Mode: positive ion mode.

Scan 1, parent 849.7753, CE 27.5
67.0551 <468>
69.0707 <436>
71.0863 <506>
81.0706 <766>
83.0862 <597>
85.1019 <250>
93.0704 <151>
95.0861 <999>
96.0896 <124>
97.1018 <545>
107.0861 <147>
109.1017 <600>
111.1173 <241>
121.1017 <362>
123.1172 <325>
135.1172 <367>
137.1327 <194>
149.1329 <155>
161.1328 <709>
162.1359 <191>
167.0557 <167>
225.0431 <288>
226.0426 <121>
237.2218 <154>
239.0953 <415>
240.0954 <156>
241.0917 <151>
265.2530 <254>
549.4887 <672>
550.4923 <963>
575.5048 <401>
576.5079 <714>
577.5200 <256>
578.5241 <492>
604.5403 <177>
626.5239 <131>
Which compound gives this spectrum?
Ion formula probably C53H102NO6+. RT = 16.0 min

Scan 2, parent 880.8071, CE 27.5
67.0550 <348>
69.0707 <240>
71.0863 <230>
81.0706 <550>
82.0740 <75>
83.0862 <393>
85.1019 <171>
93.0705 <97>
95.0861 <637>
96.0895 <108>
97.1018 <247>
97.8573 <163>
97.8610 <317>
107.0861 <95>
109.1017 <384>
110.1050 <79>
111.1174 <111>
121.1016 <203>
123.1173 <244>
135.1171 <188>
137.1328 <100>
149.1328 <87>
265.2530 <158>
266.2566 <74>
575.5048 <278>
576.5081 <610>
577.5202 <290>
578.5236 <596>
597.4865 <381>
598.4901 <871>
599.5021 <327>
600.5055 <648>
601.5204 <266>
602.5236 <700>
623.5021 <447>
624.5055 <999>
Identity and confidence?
By mass alone: 111.1174 C8H15+, 109.1017 C8H13+, 107.0861 C8H11+, 97.1018 C7H13+, 95.0861 C7H11+, 93.0705 C7H9+, 85.1019 C6H13+, 83.0862 C6H11+, 81.0706 C6H9+, 71.0863 C5H11+, 69.0707 C5H9+, 67.0550 C5H7+. The spectrum may be mixed. RT = 20.7 min

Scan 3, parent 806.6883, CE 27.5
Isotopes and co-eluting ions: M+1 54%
57.0708 <334> C4H9+
67.0550 <469> C5H7+
69.0707 <411> C5H9+
71.0863 <451> C5H11+
81.0706 <770> C6H9+
83.0862 <505> C6H11+
85.1019 <230> C6H13+
93.0706 <206> C7H9+
95.0862 <928> C7H11+
96.9643 <273>
97.1018 <353> C7H13+
99.0811 <296> C6H11O+
107.0861 <168> C8H11+
109.1018 <677> C8H13+
111.1173 <201> C8H15+
121.1016 <488>
123.1174 <327>
127.1122 <157> C8H15O+
135.1172 <420>
137.1329 <157>
147.1171 <387> C11H15+
149.1328 <175>
163.1485 <178> C12H19+
165.1279 <191> C11H17O+
279.2324 <358> C18H31O2+
491.4091 <179>
493.4262 <999> C31H57O4+
507.4058 <393> C31H55O5+
509.4225 <267> C31H57O5+
519.4417 <336> C33H59O4+
535.4369 <247> C33H59O5+
547.4748 <202> C35H63O4+
561.4528 <236> C35H61O5+
563.4679 <242> C35H63O5+
589.4837 <351> C37H65O5+
617.5162 <306> C39H69O5+
Identity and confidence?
Ion formula probably C49H92NO7+. RT = 13.8 min

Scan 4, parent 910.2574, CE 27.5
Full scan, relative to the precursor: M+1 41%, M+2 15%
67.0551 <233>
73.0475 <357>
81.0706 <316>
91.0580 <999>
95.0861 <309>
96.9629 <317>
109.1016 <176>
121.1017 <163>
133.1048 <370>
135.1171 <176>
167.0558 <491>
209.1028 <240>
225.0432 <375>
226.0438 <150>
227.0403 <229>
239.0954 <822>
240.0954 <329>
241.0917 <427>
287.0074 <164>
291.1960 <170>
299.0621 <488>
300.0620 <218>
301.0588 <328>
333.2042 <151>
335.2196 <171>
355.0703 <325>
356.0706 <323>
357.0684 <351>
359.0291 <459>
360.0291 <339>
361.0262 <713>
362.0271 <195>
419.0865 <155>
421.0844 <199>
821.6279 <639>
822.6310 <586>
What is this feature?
By mass alone: 109.1016 C8H13+, 95.0861 C7H11+, 81.0706 C6H9+, 67.0551 C5H7+. RT = 15.2 min

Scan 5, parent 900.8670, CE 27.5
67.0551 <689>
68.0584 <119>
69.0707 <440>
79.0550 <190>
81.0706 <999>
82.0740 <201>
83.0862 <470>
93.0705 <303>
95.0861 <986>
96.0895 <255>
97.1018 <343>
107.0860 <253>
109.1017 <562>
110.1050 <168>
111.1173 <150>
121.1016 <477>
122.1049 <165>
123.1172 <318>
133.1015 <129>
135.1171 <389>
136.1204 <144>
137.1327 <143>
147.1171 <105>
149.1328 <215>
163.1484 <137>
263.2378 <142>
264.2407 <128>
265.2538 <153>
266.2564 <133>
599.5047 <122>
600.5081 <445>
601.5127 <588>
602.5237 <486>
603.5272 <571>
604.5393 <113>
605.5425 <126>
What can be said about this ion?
By mass alone: 163.1484 C12H19+, 147.1171 C11H15+, 133.1015 C10H13+, 111.1173 C8H15+, 109.1017 C8H13+, 107.0860 C8H11+, 97.1018 C7H13+, 95.0861 C7H11+, 93.0705 C7H9+, 83.0862 C6H11+, 81.0706 C6H9+, 79.0550 C6H7+, 69.0707 C5H9+, 67.0551 C5H7+. The spectrum may be mixed. RT = 19.7 min

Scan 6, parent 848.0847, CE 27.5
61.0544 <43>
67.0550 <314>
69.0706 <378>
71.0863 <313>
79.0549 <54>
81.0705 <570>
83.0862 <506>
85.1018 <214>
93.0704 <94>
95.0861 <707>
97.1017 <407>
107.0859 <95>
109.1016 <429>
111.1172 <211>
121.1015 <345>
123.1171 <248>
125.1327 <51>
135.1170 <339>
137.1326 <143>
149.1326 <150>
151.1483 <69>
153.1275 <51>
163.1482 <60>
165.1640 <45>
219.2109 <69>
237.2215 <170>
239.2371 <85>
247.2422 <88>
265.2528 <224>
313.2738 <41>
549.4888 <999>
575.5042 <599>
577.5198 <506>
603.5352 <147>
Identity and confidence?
By mass alone: 125.1327 C9H17+, 111.1172 C8H15+, 109.1016 C8H13+, 107.0859 C8H11+, 97.1017 C7H13+, 95.0861 C7H11+, 93.0704 C7H9+, 85.1018 C6H13+, 83.0862 C6H11+, 81.0705 C6H9+, 79.0549 C6H7+, 71.0863 C5H11+, 69.0706 C5H9+, 67.0550 C5H7+. The spectrum may be mixed. RT = 20.5 min

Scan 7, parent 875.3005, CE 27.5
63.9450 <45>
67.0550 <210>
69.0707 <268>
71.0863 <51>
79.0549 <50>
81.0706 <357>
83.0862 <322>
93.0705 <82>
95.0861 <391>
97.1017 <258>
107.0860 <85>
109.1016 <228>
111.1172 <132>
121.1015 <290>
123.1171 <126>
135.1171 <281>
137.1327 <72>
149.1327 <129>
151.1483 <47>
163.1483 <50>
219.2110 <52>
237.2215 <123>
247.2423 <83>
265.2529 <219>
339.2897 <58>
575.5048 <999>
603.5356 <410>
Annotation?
By mass alone: 111.1172 C8H15+, 109.1016 C8H13+, 107.0860 C8H11+, 97.1017 C7H13+, 95.0861 C7H11+, 93.0705 C7H9+, 83.0862 C6H11+, 81.0706 C6H9+, 79.0549 C6H7+, 71.0863 C5H11+, 69.0707 C5H9+, 67.0550 C5H7+. The spectrum may be mixed. RT = 20.4 min

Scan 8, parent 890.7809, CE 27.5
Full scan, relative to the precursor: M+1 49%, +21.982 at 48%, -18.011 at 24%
67.0550 <495> C5H7+
69.0706 <391> C5H9+
71.0863 <216> C5H11+
79.0549 <108> C6H7+
81.0706 <896> C6H9+
83.0862 <524> C6H11+
85.1019 <113> C6H13+
93.0705 <150> C7H9+
95.0861 <999> C7H11+
96.9645 <164>
97.1017 <454> C7H13+
107.0860 <185> C8H11+
109.1017 <632> C8H13+
111.1174 <234> C8H15+
121.1015 <431>
123.1172 <363>
135.1171 <432>
137.1328 <160>
149.1328 <302>
161.1329 <103> C12H17+
183.1384 <103> C11H19O2+
237.2213 <132>
261.2221 <118> C18H29O+
263.2379 <144> C18H31O+
265.2529 <266>
279.2325 <179> C18H31O2+
311.2586 <201> C19H35O3+
339.2901 <199> C21H39O3+
573.4882 <484>
575.5044 <596> C37H67O4+
577.5197 <406>
591.4963 <298>
591.5416 <172>
601.5195 <517>
603.5349 <273>
617.5134 <309>
Annotation?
C55H104NO7+; most likely C55H100O7 as [M+NH4]+. No structure assigned. Class: Glycerolipids. RT = 15.2 min

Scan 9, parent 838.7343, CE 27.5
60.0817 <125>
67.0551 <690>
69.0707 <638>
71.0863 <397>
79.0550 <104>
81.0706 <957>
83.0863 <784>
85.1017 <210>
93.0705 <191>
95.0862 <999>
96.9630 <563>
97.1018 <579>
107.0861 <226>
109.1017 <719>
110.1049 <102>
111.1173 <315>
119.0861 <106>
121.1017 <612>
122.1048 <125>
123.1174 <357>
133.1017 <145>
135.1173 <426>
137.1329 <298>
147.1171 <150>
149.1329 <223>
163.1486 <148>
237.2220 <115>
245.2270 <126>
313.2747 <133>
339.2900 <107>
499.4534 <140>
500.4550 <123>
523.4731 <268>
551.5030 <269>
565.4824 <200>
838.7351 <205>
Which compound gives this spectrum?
By mass alone: 163.1486 C12H19+, 147.1171 C11H15+, 133.1017 C10H13+, 119.0861 C9H11+, 111.1173 C8H15+, 109.1017 C8H13+, 107.0861 C8H11+, 97.1018 C7H13+, 95.0862 C7H11+, 93.0705 C7H9+, 85.1017 C6H13+, 83.0863 C6H11+, 81.0706 C6H9+, 79.0550 C6H7+, 71.0863 C5H11+, 69.0707 C5H9+, 67.0551 C5H7+. RT = 19.5 min

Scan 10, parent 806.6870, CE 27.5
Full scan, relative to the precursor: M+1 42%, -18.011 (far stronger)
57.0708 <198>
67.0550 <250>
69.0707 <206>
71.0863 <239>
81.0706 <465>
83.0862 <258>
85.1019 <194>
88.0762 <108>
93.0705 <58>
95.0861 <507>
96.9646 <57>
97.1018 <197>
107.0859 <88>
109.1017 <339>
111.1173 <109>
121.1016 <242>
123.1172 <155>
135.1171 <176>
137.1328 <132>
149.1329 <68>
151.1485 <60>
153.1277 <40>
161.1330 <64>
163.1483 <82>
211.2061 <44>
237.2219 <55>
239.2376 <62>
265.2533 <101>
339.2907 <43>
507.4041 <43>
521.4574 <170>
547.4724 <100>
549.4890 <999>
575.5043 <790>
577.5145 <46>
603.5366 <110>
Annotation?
By mass alone: 161.1330 C12H17+, 151.1485 C11H19+, 111.1173 C8H15+, 109.1017 C8H13+, 107.0859 C8H11+, 97.1018 C7H13+, 95.0861 C7H11+, 93.0705 C7H9+, 88.0762 C4H10NO+, 85.1019 C6H13+, 83.0862 C6H11+, 81.0706 C6H9+, 71.0863 C5H11+, 69.0707 C5H9+, 67.0550 C5H7+. RT = 16.5 min

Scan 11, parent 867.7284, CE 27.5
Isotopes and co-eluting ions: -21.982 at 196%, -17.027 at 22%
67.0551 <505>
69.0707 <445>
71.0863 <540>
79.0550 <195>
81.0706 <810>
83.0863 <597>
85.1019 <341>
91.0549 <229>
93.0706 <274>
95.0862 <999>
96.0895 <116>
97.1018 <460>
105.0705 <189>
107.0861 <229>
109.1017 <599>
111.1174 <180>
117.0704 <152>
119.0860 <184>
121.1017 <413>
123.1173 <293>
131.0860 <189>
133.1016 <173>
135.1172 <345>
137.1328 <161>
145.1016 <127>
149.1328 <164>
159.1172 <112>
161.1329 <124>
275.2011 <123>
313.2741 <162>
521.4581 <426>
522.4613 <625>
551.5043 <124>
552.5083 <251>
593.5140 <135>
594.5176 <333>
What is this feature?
Ion formula probably C55H96NO6+. RT = 18.1 min

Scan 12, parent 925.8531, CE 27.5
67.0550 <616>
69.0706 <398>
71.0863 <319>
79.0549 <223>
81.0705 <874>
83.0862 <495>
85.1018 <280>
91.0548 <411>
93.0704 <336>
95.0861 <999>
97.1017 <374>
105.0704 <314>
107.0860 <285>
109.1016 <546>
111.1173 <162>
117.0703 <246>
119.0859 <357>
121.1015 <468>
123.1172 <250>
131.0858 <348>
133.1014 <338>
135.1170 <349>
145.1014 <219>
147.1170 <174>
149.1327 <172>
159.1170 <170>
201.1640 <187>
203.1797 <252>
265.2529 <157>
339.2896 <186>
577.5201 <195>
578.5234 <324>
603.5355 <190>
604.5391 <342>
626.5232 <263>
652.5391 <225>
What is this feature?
By mass alone: 147.1170 C11H15+, 145.1014 C11H13+, 133.1014 C10H13+, 131.0858 C10H11+, 119.0859 C9H11+, 117.0703 C9H9+, 111.1173 C8H15+, 109.1016 C8H13+, 107.0860 C8H11+, 105.0704 C8H9+, 97.1017 C7H13+, 95.0861 C7H11+, 93.0704 C7H9+, 91.0548 C7H7+, 85.1018 C6H13+, 83.0862 C6H11+, 81.0705 C6H9+, 79.0549 C6H7+, 71.0863 C5H11+, 69.0706 C5H9+, 67.0550 C5H7+. Often a marker: 91.0548 (benzyl or tropylium); isomers are possible. The spectrum may be mixed. RT = 20.4 min

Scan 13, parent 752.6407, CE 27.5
57.0708 <314> C4H9+
60.0098 <66>
67.0550 <125> C5H7+
69.0707 <203> C5H9+
71.0864 <327> C5H11+
81.0706 <539> C6H9+
83.0863 <228> C6H11+
85.1019 <196> C6H13+
89.8604 <60>
95.0862 <999> C7H11+
96.9619 <113>
96.9650 <137>
97.1018 <238> C7H13+
109.1017 <262> C8H13+
111.1175 <92> C8H15+
113.0602 <73> C6H9O2+
121.1016 <117>
123.1173 <153>
135.1172 <129>
137.1329 <136>
141.0913 <111> C8H13O2+
154.0730 <55>
159.1020 <192> C8H15O3+
188.9524 <63>
237.7839 <55>
265.2547 <103> C18H33O+
288.0318 <62>
339.2899 <92> C21H39O3+
361.2404 <58> C22H33O4+
453.3591 <479> C27H49O5+
479.3744 <494> C29H51O5+
495.4339 <76>
571.6873 <58>
577.5211 <431> C37H69O4+
Annotation?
Ion formula probably C45H86NO7+. RT = 19.7 min

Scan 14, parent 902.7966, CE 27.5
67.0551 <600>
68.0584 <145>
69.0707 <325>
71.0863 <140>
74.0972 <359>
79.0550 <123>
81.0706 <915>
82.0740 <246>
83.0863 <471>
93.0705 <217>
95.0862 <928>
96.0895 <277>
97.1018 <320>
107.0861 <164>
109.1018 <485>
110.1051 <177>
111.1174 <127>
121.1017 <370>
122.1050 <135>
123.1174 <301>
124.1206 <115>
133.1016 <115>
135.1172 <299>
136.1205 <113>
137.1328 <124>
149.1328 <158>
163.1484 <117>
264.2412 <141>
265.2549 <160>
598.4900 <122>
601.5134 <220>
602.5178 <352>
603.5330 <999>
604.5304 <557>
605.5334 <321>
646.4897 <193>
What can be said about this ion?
By mass alone: 163.1484 C12H19+, 133.1016 C10H13+, 111.1174 C8H15+, 109.1018 C8H13+, 107.0861 C8H11+, 97.1018 C7H13+, 95.0862 C7H11+, 93.0705 C7H9+, 83.0863 C6H11+, 81.0706 C6H9+, 79.0550 C6H7+, 74.0972 C4H12N+, 71.0863 C5H11+, 69.0707 C5H9+, 67.0551 C5H7+. The spectrum may be mixed. RT = 19.4 min

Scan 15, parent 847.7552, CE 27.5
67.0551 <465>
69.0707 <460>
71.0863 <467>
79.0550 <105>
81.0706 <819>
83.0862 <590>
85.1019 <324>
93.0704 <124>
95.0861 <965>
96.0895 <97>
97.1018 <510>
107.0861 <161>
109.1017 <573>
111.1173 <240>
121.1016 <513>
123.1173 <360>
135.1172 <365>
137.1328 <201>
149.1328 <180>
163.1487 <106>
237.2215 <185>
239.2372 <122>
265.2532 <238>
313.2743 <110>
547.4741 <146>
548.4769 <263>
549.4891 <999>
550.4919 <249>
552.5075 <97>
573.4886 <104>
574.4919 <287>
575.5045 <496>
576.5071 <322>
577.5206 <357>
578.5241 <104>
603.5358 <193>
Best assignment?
By mass alone: 163.1487 C12H19+, 111.1173 C8H15+, 109.1017 C8H13+, 107.0861 C8H11+, 97.1018 C7H13+, 95.0861 C7H11+, 93.0704 C7H9+, 85.1019 C6H13+, 83.0862 C6H11+, 81.0706 C6H9+, 79.0550 C6H7+, 71.0863 C5H11+, 69.0707 C5H9+, 67.0551 C5H7+. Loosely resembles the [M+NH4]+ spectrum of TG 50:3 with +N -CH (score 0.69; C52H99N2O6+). RT = 20.5 min

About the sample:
Organism or sample type: Homo sapiens
Mass spectrometer: Thermo Q Exactive Orbitrap
Clinical group: healthy
Extract: hexane phase (neutral lipids)
Material: adipose tissue
Sample metadata: extraction phase: HEX; chromatography: Reversed phase; Thermo Accucore C18 (150 x 2.1mm,2.6um); sample source: Gluteal WAT
Title: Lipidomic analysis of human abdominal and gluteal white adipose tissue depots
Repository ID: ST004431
